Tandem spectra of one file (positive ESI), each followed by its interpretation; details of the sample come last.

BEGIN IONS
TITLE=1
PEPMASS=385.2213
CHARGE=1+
67.0543 19 C5H7+
83.0854 23 C6H11+
95.0854 100 C7H11+
97.1011 35 C7H13+
109.1011 17 C8H13+
125.0960 44 C8H13O+
189.1120 34 C9H17O4+
227.1275 22 C12H19O4+
282.2424 87
385.2218 66 C20H33O7+ (precursor)
END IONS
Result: Best ion formula, uncertain: C20H33O7+. This ion alone may not settle the call. RT 289 s.

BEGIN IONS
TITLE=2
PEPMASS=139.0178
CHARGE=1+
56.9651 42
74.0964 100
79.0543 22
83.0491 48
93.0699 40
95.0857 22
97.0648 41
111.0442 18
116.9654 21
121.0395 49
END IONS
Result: No annotation. RT 287 s.

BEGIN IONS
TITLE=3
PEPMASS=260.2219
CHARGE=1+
70.0651 5 C4H8N+
88.0756 54 C4H10NO+
106.0862 100 C4H12NO2+
199.1691 22 C12H23O2+ loss of C2H7NO
260.2218 24 C14H30NO3+ (precursor)
END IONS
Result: Likely N,N-bis(2-hydroxyethyl)decanamide, CCCCCCCCCC(=O)N(CCO)CCO (C14H29NO3, [M+H]+). RT 299 s.
Ranked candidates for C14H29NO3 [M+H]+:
  0.77 N,N-bis(2-hydroxyethyl)decanamide, CCCCCCCCCC(=O)N(CCO)CCO
  0.23 other

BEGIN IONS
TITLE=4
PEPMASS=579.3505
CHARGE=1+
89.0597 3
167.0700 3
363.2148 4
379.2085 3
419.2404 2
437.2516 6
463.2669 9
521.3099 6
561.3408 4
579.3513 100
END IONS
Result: Neutral losses: H2O to 561.3408. By mass alone: 89.0597 C4H9O2+. Candidate ion formulas, none certain: C30H52NaO9+ (score 0.50, explains 91%). RT 293 s.

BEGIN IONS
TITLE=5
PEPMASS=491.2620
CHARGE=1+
107.0854 4 C8H11+
125.0961 6 C8H13O+
167.0698 5 C9H11O3+
227.1276 6 C12H19O4+
235.1317 4 C14H19O3+
251.1252 10 C12H20NaO4+
309.1662 6 C15H26NaO5+
335.1824 26 C17H28NaO5+
377.1931 4 C19H30NaO6+
491.2621 100 C25H40NaO8+ (precursor)
END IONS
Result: Best ion formula, uncertain: C25H40NaO8+. This scan alone may not settle the call. RT 288 s.

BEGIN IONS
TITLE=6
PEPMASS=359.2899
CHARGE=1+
101.0597 7 C5H9O2+
111.0440 10 C6H7O2+
128.0705 11 C6H10NO2+
129.0545 8 C6H9O3+
153.1273 8 C10H17O+
170.1538 6 C10H20NO+
256.2268 100 C15H30NO2+
257.2304 11
298.2009 7
341.2070 10
END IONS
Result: C19H39N2O4+; most likely C19H38N2O4 as [M+H]+. No structure assigned. This scan alone may not settle the call. RT 292 s.

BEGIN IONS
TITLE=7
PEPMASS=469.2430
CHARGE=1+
83.0854 13 C6H11+
97.1011 27 C7H13+
107.0855 11 C8H11+
125.0960 36 C8H13O+
133.1011 20 C10H13+
161.0959 11 C11H13O+
189.1117 29 C9H17O4+
225.1110 12 C12H17O4+
227.1275 16 C12H19O4+
469.2403 100 C24H37O9+ (precursor)
END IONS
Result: Best ion formula, uncertain: C24H37O9+. RT 300 s.

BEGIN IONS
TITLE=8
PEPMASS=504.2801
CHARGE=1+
97.1012 17 C7H13+
107.0854 11 C8H11+
125.0960 34 C8H13O+
133.1012 13 C10H13+
189.1120 33 C9H17O4+
225.1119 10 C12H17O4+
227.1276 100 C12H19O4+
245.1380 33 C12H21O5+
299.1486 27 C15H23O6+
469.2426 71 C24H37O9+ loss of H2O + NH3
END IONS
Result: C24H42NO10+; most likely C24H38O10 as [M+NH4]+. No structure assigned. This scan alone may not settle the call. RT 304 s.

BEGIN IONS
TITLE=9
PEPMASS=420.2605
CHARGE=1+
95.0854 59 C7H11+
97.1011 20 C7H13+
125.0959 38 C8H13O+
189.1120 47 C9H17O4+
213.1118 22 C11H17O4+
215.1276 59 C11H19O4+
227.1274 100 C12H19O4+
229.1429 17 C12H21O4+
245.1379 61 C12H21O5+
385.2216 95 C20H33O7+ loss of H2O + NH3
END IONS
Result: Best ion formula, uncertain: C20H38NO8+. RT 290 s.

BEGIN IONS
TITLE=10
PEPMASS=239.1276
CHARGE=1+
59.0494 39 C3H7O+
89.0596 13 C4H9O2+
105.0334 66 C7H5O+
109.0648 6 C7H9O+
133.0857 5 C6H13O3+
137.0960 5 C9H13O+
153.0910 6 C9H13O2+ loss of C4H6O2
163.0752 79 C10H11O2+ loss of C3H8O2
178.1225 100
179.1259 20
END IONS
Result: C13H19O4+; most likely C13H18O4 as [M+H]+. No structure assigned. RT 295 s.

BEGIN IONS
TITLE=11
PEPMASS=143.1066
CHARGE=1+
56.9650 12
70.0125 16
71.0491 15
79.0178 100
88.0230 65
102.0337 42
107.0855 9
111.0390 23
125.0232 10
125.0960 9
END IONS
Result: C8H15O2+; most likely C8H14O2 as [M+H]+. No structure assigned. Much of the strong signal is not assigned to this ion. RT 296 s.

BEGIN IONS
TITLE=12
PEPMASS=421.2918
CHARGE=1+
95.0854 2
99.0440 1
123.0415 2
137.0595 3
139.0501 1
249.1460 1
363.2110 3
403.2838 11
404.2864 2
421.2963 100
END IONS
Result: By mass alone: 139.0501 C6H7N2O2+, 99.0440 C5H7O2+, 95.0854 C7H11+. RT 300 s.

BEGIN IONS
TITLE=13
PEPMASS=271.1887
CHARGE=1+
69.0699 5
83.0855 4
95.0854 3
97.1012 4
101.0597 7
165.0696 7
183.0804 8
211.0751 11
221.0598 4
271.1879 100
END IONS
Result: Best ion formula, uncertain: C13H28NaO4+. This ion alone may not settle the call. RT 293 s.

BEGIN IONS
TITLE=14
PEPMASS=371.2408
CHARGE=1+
55.0545 27 C4H7+
67.0543 62 C5H7+
97.1011 52 C7H13+
107.0854 27 C8H11+
109.1011 100 C8H13+
125.0959 48 C8H13O+
167.0701 25 C9H11O3+
173.1170 40 C9H17O3+
229.1430 30 C12H21O4+
371.2428 85 C20H35O6+ (precursor)
END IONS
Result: C20H35O6+; most likely C20H34O6 as [M+H]+. No structure assigned. RT 296 s.

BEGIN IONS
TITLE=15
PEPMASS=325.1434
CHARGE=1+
99.0440 13 C5H7O2+
107.0491 45 C7H7O+
133.0647 42 C9H9O+
147.0802 17 C10H11O+
153.0546 23 C8H9O3+
177.0545 36 C10H9O3+
178.0623 31 C10H10O3+•
191.0702 17 C11H11O3+
289.1781 14
325.1417 100 C20H21O4+ (precursor)
END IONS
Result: Best ion formula, uncertain: C20H21O4+. This scan alone may not settle the call. RT 300 s.

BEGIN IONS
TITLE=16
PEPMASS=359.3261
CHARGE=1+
160.0966 69 C7H14NO3+
240.2319 100 C15H30NO+
241.2352 10
359.3261 14 C20H43N2O3+ (precursor)
END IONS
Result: [M]+ of C20H43N2O3; probably CCCCCCCCCCCC(=O)NCCC[N+](C)(C)CC(O)CO or a near isomer. Likely class: Fatty Acyls. RT 301 s.
Ranked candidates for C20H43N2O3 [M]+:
  0.72 CCCCCCCCCCCC(=O)NCCC[N+](C)(C)CC(O)CO
  0.28 other

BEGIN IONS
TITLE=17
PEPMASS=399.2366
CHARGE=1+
67.0543 58 C5H7+
83.0855 25 C6H11+
97.1012 57 C7H13+
107.0855 18 C8H11+
109.1012 96 C8H13+
125.0960 72 C8H13O+
173.1172 27 C9H17O3+
189.1121 60 C9H17O4+
227.1275 35 C12H19O4+
399.2377 100 C21H35O7+ (precursor)
END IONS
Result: C21H35O7+; most likely C21H34O7 as [M+H]+. No structure assigned. RT 304 s.

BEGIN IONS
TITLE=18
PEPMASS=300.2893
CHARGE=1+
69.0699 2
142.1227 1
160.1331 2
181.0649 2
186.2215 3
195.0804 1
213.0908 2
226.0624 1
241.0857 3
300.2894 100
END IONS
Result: Best ion formula, uncertain: C18H38NO2+. RT 301 s.

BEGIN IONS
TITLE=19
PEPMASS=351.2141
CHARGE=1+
81.0698 2 C6H9+
93.0700 2 C7H9+
95.0855 2 C7H11+
99.0440 3 C5H7O2+
107.0854 3 C8H11+
109.0647 2 C7H9O+
251.1259 2 C12H20NaO4+
319.0963 3
333.2053 4
351.2138 100 C18H32NaO5+ (precursor)
END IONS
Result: C18H32NaO5+; most likely C18H32O5 as [M+Na]+. No structure assigned. This ion alone may not settle the call. RT 292 s.

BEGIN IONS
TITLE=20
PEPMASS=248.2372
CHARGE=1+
57.0701 6 C4H9+
58.0654 10 C3H8N+
59.0494 40
91.0542 38 C7H7+
115.1117 4
124.0869 18
135.0803 2
156.1746 22 C10H22N+ loss of C7H8
231.1383 2
248.2371 100 C17H30N+ (precursor)
END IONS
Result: Composition C17H30N+; not identified further. RT 294 s.

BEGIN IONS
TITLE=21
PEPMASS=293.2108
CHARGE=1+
81.0698 38 C6H9+
95.0855 35 C7H11+
111.0804 35 C7H11O+
151.1116 35 C10H15O+
192.1325 50
240.1265 100
240.2322 39
249.1317 44
275.2004 60 C18H27O2+ loss of H2O
293.2110 77 C18H29O3+ (precursor)
END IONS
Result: Best ion formula, uncertain: C18H29O3+. RT 305 s.

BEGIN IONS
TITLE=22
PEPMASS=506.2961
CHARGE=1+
125.0961 32 C8H13O+
181.1220 19 C11H17O2+
189.1119 30 C9H17O4+
191.1063 19 C12H15O2+
227.1276 100 C12H19O4+
245.1380 60 C12H21O5+
283.1534 25 C15H23O5+
301.1642 24 C15H25O6+
453.2478 28 C24H37O8+ loss of 2 H2O + NH3
471.2588 47 C24H39O9+ loss of H2O + NH3
END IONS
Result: Best ion formula, uncertain: C24H44NO10+. RT 293 s.

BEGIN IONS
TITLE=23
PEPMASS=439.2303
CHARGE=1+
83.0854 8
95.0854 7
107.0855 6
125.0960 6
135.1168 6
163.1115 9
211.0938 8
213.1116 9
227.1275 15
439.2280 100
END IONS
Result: By mass alone: 163.1115 C11H15O+, 135.1168 C10H15+, 125.0960 C8H13O+, 107.0855 C8H11+, 95.0854 C7H11+, 83.0854 C6H11+. RT 302 s.

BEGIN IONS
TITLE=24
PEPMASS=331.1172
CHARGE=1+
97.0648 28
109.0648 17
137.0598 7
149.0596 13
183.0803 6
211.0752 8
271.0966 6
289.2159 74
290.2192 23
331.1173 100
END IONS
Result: C18H19O6+; most likely C18H18O6 as [M+H]+. No structure assigned. RT 304 s.

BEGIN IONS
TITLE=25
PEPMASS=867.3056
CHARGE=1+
167.0702 58 C9H11O3+
173.0599 15 C11H9O2+
181.0494 100 C9H9O4+
191.0702 18 C11H11O3+
207.0651 13 C11H11O4+
225.0754 17 C11H13O5+
233.0806 13 C13H13O4+
385.1279 24 C21H21O7+
417.1532 12 C22H25O8+
641.2222 47 C33H37O13+
END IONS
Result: C44H51O18+; most likely C44H50O18 as [M+H]+. No structure assigned. RT 286 s.
Ranked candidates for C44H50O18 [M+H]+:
  0.13 COc1cc(C(=O)C(CO)Oc2c(OC)cc(C3OCC4C(c5cc(OC)c(OC(CO)C(=O)c6cc(OC)c(O)c(OC)c6)c(OC)c5)OCC34)cc2OC)cc(OC)c1O (in silico)
  0.87 other

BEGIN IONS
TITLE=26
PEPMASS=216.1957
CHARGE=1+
57.0701 9 C4H9+
62.0602 100 C2H8NO+
71.0855 11 C5H11+
81.0699 10 C6H9+
95.0854 16 C7H11+
97.1012 8 C7H13+
155.1430 7 C10H19O+ loss of C2H7NO
159.1165 7
199.1691 14 C12H23O2+ loss of NH3
216.1961 15 C12H26NO2+ (precursor)
END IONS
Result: [M+H]+ of C12H25NO2; best candidate, uncertain: NAE 10:0, CCCCCCCCCC(=O)NCCO. RT 304 s.
Ranked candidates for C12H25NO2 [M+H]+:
  0.62 NAE 10:0, CCCCCCCCCC(=O)NCCO
  0.03 1-(2-hydroxyethylamino)dec-1-en-2-ol, CCCCCCCCC(O)=CNCCO
  0.35 other

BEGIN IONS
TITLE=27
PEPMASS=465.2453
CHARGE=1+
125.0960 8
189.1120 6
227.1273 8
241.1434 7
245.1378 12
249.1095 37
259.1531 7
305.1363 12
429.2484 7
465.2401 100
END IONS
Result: By mass alone: 125.0960 C8H13O+. Candidate ion formulas, none certain: C23H38NaO8+ (score 0.14, explains 96%). RT 302 s.

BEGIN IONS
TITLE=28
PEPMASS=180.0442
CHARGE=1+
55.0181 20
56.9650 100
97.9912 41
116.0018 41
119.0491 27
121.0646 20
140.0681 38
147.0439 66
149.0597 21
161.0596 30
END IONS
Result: By mass alone: 55.0181 C3H3O+. RT 290 s.

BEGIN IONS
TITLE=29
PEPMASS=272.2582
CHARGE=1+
57.0701 1 C4H9+
87.0440 16 C4H7O2+
109.1012 1 C8H13+
166.0732 1
184.0834 1
186.2216 13 C12H28N+ loss of C4H6O2
187.2257 1
212.0785 1
241.0867 1
272.2583 100 C16H34NO2+ (precursor)
END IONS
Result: [M]+ of C16H34NO2; probably 3-carboxypropyl-decyl-dimethylazanium, CCCCCCCCCC[N+](C)(C)CCCC(=O)O or a near isomer. RT 286 s.
Ranked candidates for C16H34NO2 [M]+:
  0.74 3-carboxypropyl-decyl-dimethylazanium, CCCCCCCCCC[N+](C)(C)CCCC(=O)O
  0.26 other

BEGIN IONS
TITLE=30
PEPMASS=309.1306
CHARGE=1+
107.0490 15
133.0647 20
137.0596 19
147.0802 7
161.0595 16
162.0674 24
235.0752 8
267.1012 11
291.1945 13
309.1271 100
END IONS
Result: By mass alone: 137.0596 C8H9O2+, 107.0490 C7H7O+. RT 305 s.

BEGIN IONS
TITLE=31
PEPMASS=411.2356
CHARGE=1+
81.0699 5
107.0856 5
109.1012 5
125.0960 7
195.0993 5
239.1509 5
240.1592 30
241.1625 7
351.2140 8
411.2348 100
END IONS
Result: Neutral losses: C2H4O2 to 351.2140. By mass alone: 125.0960 C8H13O+, 109.1012 C8H13+, 107.0856 C8H11+, 81.0699 C6H9+. RT 297 s.

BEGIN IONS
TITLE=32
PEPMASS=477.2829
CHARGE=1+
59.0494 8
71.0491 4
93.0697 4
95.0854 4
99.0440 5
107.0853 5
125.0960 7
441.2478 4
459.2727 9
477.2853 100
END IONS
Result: Neutral losses: H2O to 459.2727. Candidate ion formulas, none certain: C27H41O7+ (score 0.76, explains 91%). If C27H41O7+: main product ions: 459.2727 C27H39O6+, 125.0960 C8H13O+, 107.0853 C8H11+, 99.0440 C5H7O2+, 95.0854 C7H11+, 93.0697 C7H9+, 71.0491 C4H7O+, 59.0494 C3H7O+. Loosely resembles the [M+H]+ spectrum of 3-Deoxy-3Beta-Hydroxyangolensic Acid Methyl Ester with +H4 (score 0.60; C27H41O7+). RT 294 s.

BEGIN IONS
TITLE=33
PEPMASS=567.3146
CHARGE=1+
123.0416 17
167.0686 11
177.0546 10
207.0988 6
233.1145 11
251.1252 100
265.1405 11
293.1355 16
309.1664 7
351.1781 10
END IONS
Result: Best ion formula, uncertain: C30H47O10+. This scan alone may not settle the call. Much of the strong signal is not assigned to this ion. RT 305 s.

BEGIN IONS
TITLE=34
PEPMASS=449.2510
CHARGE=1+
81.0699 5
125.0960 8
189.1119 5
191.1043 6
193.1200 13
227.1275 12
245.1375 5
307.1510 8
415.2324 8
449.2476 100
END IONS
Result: By mass alone: 125.0960 C8H13O+, 81.0699 C6H9+. Candidate ion formulas, none certain: C23H38NaO7+ (score 0.25, explains 82%). RT 296 s.

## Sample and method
Source given for the study: built environment
Mass spectrometer: Q Exactive
Study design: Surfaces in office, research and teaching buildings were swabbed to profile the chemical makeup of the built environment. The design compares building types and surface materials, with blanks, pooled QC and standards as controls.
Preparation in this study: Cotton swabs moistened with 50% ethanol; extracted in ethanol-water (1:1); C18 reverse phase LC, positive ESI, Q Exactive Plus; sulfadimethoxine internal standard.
Sample: extract: 50% ethanol; surface location: MensRestroom_DoorHandle; material: metal surface swab; method: C18 positive ESI Q Exactive Plus; setting: office building
Dataset: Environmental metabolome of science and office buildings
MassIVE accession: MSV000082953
